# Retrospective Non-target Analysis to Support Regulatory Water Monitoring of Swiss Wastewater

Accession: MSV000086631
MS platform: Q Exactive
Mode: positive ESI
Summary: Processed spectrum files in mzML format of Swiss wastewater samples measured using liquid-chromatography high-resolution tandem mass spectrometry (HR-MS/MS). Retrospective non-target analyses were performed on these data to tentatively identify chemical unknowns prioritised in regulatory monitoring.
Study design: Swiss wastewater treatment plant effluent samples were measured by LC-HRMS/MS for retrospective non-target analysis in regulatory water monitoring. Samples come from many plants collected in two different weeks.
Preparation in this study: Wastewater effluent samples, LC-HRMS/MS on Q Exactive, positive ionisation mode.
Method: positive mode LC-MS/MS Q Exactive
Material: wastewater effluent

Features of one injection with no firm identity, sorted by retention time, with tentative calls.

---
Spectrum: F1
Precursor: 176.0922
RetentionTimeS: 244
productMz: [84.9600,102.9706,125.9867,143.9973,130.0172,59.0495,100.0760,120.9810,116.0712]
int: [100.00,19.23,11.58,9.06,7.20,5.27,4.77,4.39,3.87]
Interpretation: Tentative composition C7H14NO4+. Some main peaks are unassigned, so the spectrum may be mixed.

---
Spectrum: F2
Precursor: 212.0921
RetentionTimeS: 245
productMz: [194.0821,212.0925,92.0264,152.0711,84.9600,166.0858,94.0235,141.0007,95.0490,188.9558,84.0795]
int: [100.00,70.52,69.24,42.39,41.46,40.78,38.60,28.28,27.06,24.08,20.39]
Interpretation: Tentative composition C10H14NO4+. Confidence 0.71.
Peaks:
92.0264 C6H4O+•
95.0490 C6H7O+
152.0711 C8H10NO2+ (C2H4O2 lost)
166.0858 C9H12NO2+ (CH2O2 lost)
194.0821 C10H12NO3+ (H2O lost)
212.0925 precursor

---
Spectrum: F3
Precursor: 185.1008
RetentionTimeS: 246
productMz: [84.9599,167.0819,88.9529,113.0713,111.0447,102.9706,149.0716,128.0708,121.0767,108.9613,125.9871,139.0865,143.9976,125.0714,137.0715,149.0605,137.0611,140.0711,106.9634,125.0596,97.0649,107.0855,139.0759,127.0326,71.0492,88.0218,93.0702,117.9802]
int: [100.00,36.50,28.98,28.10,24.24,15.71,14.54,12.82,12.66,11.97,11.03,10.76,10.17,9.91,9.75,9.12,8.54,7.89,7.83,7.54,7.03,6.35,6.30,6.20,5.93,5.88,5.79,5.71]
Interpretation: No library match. No confident formula. Fragments with one fitting formula: 107.0855 C8H11+, 97.0649 C6H9O+, 93.0702 C7H9+, 71.0492 C4H7O+.

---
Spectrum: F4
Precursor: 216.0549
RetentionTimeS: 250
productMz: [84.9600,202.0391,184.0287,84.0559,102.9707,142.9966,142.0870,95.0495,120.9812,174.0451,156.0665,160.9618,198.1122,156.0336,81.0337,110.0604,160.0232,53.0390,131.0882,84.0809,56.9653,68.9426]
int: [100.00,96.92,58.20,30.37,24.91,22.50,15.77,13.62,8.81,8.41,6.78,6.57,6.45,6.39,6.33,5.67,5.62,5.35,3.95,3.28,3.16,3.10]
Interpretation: Probably not a sample metabolite as such: calcium adduct ion, CaC7H14NO4+. Confidence 0.68.

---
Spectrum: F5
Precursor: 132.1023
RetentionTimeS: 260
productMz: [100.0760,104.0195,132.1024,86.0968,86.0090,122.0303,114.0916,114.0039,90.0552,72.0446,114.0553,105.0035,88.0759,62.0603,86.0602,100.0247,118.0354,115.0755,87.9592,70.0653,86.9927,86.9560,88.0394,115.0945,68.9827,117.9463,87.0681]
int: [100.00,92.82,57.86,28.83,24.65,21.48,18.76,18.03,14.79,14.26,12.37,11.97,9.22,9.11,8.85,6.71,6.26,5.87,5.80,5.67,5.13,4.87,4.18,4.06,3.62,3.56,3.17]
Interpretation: C6H14NO2+; most likely C6H13NO2 as [M+H]+. No structure assigned.

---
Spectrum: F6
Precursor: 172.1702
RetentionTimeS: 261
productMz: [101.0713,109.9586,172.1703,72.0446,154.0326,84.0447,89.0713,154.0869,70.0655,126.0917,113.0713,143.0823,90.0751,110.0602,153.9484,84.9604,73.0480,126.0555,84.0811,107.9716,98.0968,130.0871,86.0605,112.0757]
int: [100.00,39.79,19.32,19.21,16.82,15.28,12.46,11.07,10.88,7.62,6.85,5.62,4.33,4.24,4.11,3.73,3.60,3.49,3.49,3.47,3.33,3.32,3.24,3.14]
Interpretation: Tentative composition C10H22NO+. A better scan would help confirm this.

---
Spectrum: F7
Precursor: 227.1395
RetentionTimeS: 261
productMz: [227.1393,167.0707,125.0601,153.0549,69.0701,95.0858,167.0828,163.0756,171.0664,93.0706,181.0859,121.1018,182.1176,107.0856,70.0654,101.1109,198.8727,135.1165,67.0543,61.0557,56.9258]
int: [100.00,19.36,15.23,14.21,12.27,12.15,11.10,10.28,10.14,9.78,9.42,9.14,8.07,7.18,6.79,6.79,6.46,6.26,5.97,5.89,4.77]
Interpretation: C11H19N2O3+; most likely C11H18N2O3 as [M+H]+. No structure assigned. Confidence 0.71.
Peaks:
67.0543 C5H7+
69.0701 C5H9+
70.0654 C4H8N+
93.0706 C7H9+
95.0858 C7H11+
107.0856 C8H11+
121.1018 C9H13+
125.0601 C7H9O2+
135.1165 C10H15+ (CH4N2O3 lost)
153.0549 C8H9O3+ (C3H10N2 lost)
163.0756 C10H11O2+ (CH8N2O lost)
167.0707 C9H11O3+ (C2H8N2 lost)
167.0828 C8H11N2O2+ (C3H8O lost)
181.0859 C10H13O3+ (CH6N2 lost)
182.1176 C10H16NO2+ (CH3NO lost)
227.1393 precursor
Ranked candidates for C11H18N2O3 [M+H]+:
Amobarbital, CCC1(CCC(C)C)C(=O)N=C(O)NC1=O 39%
pentobarbital, CCCC(C)C1(CC)C(=O)NC(=O)NC1=O 6%
other 55%

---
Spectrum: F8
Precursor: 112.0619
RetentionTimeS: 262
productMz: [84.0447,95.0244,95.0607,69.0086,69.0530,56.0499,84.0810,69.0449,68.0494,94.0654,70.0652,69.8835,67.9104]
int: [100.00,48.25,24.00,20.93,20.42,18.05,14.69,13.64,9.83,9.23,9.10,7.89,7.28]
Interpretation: C3H6N5+; most likely C3H5N5 as [M+H]+. No structure assigned.

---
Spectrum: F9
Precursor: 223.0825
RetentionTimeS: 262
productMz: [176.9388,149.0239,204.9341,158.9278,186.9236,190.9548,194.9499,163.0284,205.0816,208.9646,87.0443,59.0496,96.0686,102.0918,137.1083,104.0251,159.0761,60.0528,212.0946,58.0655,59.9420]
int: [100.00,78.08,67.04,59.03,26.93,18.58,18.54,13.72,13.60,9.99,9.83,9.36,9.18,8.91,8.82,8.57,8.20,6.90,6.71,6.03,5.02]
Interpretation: Likely inorganic or metal-containing ion. Confidence 0.80.

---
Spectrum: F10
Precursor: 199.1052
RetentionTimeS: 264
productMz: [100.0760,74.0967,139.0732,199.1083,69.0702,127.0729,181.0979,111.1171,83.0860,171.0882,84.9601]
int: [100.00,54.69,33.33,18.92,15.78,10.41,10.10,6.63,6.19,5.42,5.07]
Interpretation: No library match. No confident formula. Fragments with one fitting formula: 171.0882 C6H11N4O2+, 100.0760 C5H10NO+, 74.0967 C4H12N+, 69.0702 C5H9+.

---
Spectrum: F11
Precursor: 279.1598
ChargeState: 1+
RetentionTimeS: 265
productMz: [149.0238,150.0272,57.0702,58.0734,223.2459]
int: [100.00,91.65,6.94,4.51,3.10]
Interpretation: Tentatively Dibutyl phthalate, CCCCOC(=O)c1ccccc1C(=O)OCCCC or a related isomer (C16H22O4, [M+H]+). Confidence 0.54.
Peaks:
57.0702 C4H9+
149.0238 C8H5O3+
Ranked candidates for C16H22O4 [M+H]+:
Dibutyl phthalate, CCCCOC(=O)c1ccccc1C(=O)OCCCC 29%
Diisobutyl phthalate, CC(C)COC(=O)c1ccccc1C(=O)OCC(C)C 8%
Octyl hydrogen phthalate, CCCCCCCCOC(=O)c1ccccc1C(=O)O 4%
other 59%

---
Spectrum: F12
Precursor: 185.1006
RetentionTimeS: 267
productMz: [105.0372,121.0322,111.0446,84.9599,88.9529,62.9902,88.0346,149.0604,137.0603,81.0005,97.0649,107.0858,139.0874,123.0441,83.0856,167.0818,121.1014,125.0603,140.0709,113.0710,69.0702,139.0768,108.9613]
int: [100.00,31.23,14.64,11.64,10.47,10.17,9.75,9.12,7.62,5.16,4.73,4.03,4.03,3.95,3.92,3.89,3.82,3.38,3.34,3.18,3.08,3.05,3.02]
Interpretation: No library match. No confident formula.

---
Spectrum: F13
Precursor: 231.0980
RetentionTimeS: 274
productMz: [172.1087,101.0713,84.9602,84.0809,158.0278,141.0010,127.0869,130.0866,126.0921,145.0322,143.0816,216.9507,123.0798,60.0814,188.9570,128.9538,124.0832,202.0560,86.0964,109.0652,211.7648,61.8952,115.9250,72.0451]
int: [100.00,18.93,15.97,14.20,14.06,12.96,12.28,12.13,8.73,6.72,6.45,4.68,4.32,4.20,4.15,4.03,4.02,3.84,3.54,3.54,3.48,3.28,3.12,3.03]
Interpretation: Composition C9H15N2O5+; not identified further. A better scan would help confirm this. Some main peaks are unassigned, so the spectrum may be mixed.

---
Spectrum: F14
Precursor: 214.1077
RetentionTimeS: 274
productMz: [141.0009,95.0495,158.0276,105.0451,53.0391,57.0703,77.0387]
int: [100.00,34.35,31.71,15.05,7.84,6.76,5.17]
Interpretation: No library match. No confident formula. Fragments with one fitting formula: 105.0451 C6H5N2+, 95.0495 C6H7O+, 77.0387 C6H5+, 57.0703 C4H9+, 53.0391 C4H5+.

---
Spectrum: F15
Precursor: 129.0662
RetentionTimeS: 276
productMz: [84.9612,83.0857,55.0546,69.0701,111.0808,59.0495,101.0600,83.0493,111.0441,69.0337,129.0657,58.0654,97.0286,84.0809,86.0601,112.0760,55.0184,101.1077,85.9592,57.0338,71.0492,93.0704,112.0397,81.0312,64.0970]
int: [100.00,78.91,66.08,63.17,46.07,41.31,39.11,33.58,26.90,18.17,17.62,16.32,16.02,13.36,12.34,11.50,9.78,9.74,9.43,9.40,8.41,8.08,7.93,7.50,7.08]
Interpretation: Composition C5H9N2O2+; not identified further.
